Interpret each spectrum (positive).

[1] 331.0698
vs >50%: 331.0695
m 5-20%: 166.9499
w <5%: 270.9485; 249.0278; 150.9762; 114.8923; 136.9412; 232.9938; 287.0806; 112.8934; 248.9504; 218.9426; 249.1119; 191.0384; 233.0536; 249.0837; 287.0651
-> Reads as inorganic or metal-containing ion. Observed at 25 s.

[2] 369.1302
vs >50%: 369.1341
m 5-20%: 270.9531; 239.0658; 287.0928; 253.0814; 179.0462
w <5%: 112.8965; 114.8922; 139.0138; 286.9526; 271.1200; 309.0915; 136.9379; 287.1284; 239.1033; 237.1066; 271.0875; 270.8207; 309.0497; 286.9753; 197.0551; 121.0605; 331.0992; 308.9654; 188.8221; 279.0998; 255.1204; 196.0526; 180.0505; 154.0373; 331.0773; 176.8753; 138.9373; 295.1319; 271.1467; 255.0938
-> Ion formula probably C19H22NaO6+. Observed at 28 s.

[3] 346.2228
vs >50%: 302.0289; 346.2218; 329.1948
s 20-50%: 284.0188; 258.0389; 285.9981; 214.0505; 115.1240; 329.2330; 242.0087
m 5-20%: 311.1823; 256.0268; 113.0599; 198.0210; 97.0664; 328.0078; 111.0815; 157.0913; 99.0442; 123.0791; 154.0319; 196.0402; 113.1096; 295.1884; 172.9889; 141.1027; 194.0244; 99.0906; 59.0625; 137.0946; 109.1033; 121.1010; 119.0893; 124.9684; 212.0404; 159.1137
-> Low-mass fragments fit 121.1010 C9H13+, 115.1240 C6H15N2+, 111.0815 C7H11O+. Observed at 32 s.

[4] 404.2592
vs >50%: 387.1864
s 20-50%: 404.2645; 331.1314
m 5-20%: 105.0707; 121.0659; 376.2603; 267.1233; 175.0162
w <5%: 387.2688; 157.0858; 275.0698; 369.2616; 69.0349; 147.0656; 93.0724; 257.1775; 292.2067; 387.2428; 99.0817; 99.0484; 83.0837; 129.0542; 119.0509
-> Low-mass fragments fit 121.0659 C8H9O+, 105.0707 C8H9+. Observed at 45 s.

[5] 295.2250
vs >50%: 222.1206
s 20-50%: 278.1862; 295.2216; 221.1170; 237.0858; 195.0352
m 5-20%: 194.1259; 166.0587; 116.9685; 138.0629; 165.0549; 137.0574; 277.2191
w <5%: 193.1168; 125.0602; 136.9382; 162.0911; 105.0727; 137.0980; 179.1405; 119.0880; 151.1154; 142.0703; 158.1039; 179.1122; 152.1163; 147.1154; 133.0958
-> Ion formula probably C18H31O3+. The call may need more than this one scan. Some main peaks are unassigned, so the spectrum may be mixed. Observed at 50 s.

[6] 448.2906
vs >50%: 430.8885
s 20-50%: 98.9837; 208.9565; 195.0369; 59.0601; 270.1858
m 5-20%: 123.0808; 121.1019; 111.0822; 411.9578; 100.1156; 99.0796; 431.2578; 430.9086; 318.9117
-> Low-mass fragments fit 121.1019 C9H13+, 59.0601 C2H7N2+. Observed at 51 s.

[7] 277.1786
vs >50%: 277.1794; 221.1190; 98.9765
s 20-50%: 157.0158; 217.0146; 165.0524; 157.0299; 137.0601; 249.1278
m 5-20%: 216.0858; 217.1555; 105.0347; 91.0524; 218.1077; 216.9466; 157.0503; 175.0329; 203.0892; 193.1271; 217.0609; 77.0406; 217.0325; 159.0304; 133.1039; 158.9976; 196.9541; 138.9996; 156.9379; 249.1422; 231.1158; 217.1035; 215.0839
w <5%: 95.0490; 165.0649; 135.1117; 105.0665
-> Ion formula probably C17H25O3+. This ion alone may not settle the call. Some main peaks are unassigned, so the spectrum may be mixed. Observed at 53 s.

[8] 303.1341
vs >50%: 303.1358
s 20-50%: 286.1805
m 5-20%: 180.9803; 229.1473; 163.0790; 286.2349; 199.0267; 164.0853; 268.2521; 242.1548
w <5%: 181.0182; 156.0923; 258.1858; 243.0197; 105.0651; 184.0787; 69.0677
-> The ion is C19H20NaO2+. This ion alone may not settle the call. Observed at 53 s.

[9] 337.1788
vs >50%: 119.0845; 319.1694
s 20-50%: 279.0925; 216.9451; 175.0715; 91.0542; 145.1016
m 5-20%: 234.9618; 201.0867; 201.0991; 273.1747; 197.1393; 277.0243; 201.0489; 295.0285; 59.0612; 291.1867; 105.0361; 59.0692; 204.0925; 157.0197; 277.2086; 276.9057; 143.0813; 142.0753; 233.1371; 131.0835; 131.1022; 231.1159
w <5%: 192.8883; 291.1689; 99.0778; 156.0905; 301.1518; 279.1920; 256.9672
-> Ion formula probably C22H25O3+. This ion alone may not settle the call. Observed at 54 s.

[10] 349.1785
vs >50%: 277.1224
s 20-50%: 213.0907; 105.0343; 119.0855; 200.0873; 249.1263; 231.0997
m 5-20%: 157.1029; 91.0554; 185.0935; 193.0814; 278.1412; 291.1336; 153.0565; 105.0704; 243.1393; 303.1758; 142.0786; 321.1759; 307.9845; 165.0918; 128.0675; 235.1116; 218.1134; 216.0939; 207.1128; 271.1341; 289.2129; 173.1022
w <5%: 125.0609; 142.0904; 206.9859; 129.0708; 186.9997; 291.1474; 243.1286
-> Low-mass fragments fit 119.0855 C9H11+, 105.0704 C8H9+, 91.0554 C7H7+. Candidate ion formulas, none certain: C15H29N2O5S+ (score 0.23, explains 75%). Observed at 54 s.

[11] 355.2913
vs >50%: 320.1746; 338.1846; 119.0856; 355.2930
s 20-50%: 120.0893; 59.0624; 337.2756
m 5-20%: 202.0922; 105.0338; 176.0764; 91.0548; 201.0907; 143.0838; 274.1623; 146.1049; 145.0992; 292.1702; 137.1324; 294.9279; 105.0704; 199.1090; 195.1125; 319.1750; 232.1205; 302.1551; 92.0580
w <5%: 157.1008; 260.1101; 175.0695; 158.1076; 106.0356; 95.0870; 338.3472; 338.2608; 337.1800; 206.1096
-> Low-mass fragments fit 137.1324 C10H17+, 119.0856 C9H11+, 105.0704 C8H9+, 91.0548 C7H7+. Observed at 54 s.

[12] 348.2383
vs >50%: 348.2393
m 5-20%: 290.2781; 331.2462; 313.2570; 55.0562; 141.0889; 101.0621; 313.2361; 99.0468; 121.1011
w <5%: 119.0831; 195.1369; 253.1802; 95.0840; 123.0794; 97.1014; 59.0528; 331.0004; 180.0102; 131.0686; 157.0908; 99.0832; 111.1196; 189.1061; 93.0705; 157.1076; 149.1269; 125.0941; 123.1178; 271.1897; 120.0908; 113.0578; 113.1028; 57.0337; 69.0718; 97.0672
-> Low-mass fragments fit 123.1178 C9H15+, 121.1011 C9H13+, 97.1014 C7H13+, 93.0705 C7H9+, 57.0337 C3H5O+. Observed at 55 s.

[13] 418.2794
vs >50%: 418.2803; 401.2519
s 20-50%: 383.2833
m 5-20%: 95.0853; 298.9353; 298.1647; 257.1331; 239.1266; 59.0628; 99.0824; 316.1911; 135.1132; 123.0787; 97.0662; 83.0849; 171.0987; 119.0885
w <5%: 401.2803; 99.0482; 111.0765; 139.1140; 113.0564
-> Low-mass fragments fit 95.0853 C7H11+, 83.0849 C6H11+. Observed at 59 s.

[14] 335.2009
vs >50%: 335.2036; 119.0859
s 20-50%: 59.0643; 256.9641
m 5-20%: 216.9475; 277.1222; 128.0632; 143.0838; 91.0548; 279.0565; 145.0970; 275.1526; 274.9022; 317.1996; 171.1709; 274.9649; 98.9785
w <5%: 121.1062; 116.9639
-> Low-mass fragments fit 145.0970 C6H13N2O2+, 119.0859 C9H11+, 91.0548 C7H7+. Observed at 63 s.

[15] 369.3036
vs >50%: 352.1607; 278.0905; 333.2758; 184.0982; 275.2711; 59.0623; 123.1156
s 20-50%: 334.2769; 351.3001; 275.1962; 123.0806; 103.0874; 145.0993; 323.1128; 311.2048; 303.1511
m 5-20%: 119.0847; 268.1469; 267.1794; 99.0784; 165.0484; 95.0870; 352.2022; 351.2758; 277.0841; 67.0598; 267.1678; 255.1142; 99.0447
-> Low-mass fragments fit 103.0874 C4H11N2O+, 99.0447 C5H7O2+. Observed at 66 s.

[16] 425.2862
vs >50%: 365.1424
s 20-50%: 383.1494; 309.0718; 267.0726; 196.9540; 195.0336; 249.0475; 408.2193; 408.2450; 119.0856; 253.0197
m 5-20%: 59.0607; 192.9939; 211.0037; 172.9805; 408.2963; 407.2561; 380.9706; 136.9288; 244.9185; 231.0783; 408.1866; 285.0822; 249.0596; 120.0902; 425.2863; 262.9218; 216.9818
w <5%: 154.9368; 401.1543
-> Low-mass fragments fit 119.0856 C9H11+, 59.0607 C2H7N2+. Observed at 66 s.

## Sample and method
Organism or sample type: Mus musculus
Run details: material: Plasma; method: positive ion mode; genotype: db/m control; health: control
Dataset: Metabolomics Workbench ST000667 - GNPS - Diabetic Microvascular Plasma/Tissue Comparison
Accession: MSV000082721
